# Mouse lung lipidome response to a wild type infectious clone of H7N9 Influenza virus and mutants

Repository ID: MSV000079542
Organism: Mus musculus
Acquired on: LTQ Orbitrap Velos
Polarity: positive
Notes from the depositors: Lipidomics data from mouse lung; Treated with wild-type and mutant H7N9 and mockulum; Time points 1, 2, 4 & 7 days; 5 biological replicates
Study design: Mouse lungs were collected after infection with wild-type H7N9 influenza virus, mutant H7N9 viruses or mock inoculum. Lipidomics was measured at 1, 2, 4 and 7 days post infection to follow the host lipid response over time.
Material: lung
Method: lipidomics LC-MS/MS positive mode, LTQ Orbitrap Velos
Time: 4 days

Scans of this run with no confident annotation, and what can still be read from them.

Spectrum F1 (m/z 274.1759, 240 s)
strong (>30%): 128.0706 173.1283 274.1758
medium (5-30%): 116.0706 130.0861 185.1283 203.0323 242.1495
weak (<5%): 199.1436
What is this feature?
Assigned ions: 173.1283 C8H17N2O2+, 130.0861 C6H12NO2+, 128.0706 C6H10NO2+, 116.0706 C5H10NO2+. Tentative composition C12H24N3O4+.

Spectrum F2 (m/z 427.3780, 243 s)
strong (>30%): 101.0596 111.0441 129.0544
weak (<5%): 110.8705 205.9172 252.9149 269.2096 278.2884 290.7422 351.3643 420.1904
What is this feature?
C26H51O4+; most likely C26H50O4 as [M+H]+. No structure assigned.
Structure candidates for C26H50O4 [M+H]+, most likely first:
  bis(8-methylnonyl) hexanedioate, CC(C)CCCCCCCOC(=O)CCCCC(=O)OCCCCCCCC(C)C: 21%
  didecyl hexanedioate, CCCCCCCCCCOC(=O)CCCCC(=O)OCCCCCCCCCC: 8%
  bis(5-methyl-2-propan-2-ylhexyl) hexanedioate, CC(C)CCC(COC(=O)CCCCC(=O)OCC(CCC(C)C)C(C)C)C(C)C: 3%
  other: 68%

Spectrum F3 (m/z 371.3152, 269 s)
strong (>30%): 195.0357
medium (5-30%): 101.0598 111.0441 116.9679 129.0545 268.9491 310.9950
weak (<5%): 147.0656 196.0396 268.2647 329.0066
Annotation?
Peaks explained: 129.0545 C6H9O3+, 111.0441 C6H7O2+. Ion formula C22H43O4+; adduct and structure open. Much of the strong signal is not assigned to this ion.

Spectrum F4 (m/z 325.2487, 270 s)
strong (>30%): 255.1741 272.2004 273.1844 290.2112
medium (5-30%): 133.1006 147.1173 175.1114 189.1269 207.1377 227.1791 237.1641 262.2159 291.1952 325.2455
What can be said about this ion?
Losses from the precursor: H2O + NH3 to 290.2112. Tentative composition C18H33N2O3+. A better scan would help confirm this.

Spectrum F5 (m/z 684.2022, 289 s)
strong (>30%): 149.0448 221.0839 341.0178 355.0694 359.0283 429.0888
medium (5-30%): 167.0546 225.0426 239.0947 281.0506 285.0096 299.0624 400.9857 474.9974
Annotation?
Likely siloxane background ion.

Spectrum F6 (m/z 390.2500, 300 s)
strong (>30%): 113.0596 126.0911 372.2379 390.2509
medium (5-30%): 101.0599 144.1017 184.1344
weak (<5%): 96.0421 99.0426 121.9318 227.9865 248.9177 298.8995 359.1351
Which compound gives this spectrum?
Small ions: 144.1017 C7H14NO2+, 113.0596 C6H9O2+, 101.0599 C5H9O2+. No formula scored well. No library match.

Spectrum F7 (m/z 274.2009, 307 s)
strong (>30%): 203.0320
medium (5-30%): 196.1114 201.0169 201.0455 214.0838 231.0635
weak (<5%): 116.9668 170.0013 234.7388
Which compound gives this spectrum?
Tentative composition C14H28NO4+. A better scan would help confirm this.

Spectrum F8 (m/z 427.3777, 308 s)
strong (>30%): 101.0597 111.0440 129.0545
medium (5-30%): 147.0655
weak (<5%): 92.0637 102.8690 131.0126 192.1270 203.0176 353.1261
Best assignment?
Fragments: 129.0545 C6H9O3+, 111.0440 C6H7O2+, 101.0597 C5H9O2+. C26H51O4+; most likely C26H50O4 as [M+H]+. No structure assigned. Likely class: Fatty Acyls.
Structure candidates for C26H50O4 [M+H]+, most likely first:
  bis(8-methylnonyl) hexanedioate, CC(C)CCCCCCCOC(=O)CCCCC(=O)OCCCCCCCC(C)C: 21%
  didecyl hexanedioate, CCCCCCCCCCOC(=O)CCCCC(=O)OCCCCCCCCCC: 8%
  bis(5-methyl-2-propan-2-ylhexyl) hexanedioate, CC(C)CCC(COC(=O)CCCCC(=O)OCC(CCC(C)C)C(C)C)C(C)C: 3%
  other: 68%

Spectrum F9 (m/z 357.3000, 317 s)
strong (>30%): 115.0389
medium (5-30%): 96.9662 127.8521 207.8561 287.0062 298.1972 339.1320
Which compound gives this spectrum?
C21H41O4+; most likely C21H40O4 as [M+H]+. No structure assigned. A better scan would help confirm this.

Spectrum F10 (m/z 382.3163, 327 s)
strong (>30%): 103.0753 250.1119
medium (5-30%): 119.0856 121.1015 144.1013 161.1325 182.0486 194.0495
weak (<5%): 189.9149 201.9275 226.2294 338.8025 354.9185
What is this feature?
Small ions: 161.1325 C12H17+, 119.0856 C9H11+, 103.0753 C5H11O2+. No formula scored well. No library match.

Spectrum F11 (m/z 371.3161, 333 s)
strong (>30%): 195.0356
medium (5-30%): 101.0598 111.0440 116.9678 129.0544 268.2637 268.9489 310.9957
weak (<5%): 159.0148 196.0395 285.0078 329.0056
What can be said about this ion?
Fragments: 129.0544 C6H9O3+, 111.0440 C6H7O2+, 101.0598 C5H9O2+. Ion formula C22H43O4+; adduct and structure open. Much of the strong signal is not assigned to this ion.

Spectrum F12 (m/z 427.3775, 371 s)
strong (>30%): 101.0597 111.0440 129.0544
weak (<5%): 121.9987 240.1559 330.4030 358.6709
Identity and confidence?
Assigned ions: 129.0544 C6H9O3+, 111.0440 C6H7O2+. C26H51O4+; most likely C26H50O4 as [M+H]+. No structure assigned.
Structure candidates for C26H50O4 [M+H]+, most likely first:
  bis(8-methylnonyl) hexanedioate, CC(C)CCCCCCCOC(=O)CCCCC(=O)OCCCCCCCC(C)C: 21%
  didecyl hexanedioate, CCCCCCCCCCOC(=O)CCCCC(=O)OCCCCCCCCCC: 8%
  bis(5-methyl-2-propan-2-ylhexyl) hexanedioate, CC(C)CCC(COC(=O)CCCCC(=O)OCC(CCC(C)C)C(C)C)C(C)C: 3%
  other: 68%

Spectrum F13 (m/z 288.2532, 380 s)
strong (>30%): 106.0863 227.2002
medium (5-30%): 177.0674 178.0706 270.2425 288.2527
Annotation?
Peaks explained: 270.2425 C16H32NO2+, 227.2002 C14H27O2+, 106.0863 C4H12NO2+. Likely Lauryl diethanolamide, CCCCCCCCCCCC(=O)N(CCO)CCO or a close isomer (C16H33NO3, [M+H]+).
Structure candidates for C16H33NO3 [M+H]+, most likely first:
  Lauryl diethanolamide, CCCCCCCCCCCC(=O)N(CCO)CCO: 43%
  other: 57%

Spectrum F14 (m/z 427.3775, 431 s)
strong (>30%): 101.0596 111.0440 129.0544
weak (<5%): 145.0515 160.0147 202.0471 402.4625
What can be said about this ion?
Peaks explained: 129.0544 C6H9O3+, 111.0440 C6H7O2+, 101.0596 C5H9O2+. C26H51O4+; most likely C26H50O4 as [M+H]+. No structure assigned. Likely class: Fatty Acyls.
Structure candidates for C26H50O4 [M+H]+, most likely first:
  bis(8-methylnonyl) hexanedioate, CC(C)CCCCCCCOC(=O)CCCCC(=O)OCCCCCCCC(C)C: 21%
  didecyl hexanedioate, CCCCCCCCCCOC(=O)CCCCC(=O)OCCCCCCCCCC: 8%
  bis(5-methyl-2-propan-2-ylhexyl) hexanedioate, CC(C)CCC(COC(=O)CCCCC(=O)OCC(CCC(C)C)C(C)C)C(C)C: 3%
  other: 68%

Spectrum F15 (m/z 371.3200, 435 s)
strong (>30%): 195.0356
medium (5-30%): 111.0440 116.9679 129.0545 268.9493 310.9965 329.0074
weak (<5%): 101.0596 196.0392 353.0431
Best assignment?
Small ions: 129.0545 C6H9O3+, 111.0440 C6H7O2+. No formula scored well. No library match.
